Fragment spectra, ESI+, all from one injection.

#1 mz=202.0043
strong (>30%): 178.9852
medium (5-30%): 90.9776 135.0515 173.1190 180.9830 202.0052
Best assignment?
Likely inorganic or metal-containing ion. RT = 572 s

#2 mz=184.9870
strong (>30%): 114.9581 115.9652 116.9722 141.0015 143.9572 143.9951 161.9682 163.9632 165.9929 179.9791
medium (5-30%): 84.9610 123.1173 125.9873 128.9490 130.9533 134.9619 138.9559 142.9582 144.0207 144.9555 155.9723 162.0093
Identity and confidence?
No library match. No confident formula. Mass differences fit 3 H2O to 130.9533. RT = 600 s

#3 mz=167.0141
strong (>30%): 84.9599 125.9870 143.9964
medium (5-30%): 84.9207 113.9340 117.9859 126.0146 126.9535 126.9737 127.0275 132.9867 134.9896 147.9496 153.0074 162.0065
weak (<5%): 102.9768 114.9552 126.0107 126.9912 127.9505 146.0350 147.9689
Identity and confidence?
Reads as manganese adduct ion (MnC6H10NO+). RT = 600 s

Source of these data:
Sample origin: Homo sapiens
Instrument: maXis
Sample metadata: extract: ethanol-water (1:1); material: hand skin swab; method: C18 reverse phase, ESI positive, maXis; clinical group: healthy
Dataset: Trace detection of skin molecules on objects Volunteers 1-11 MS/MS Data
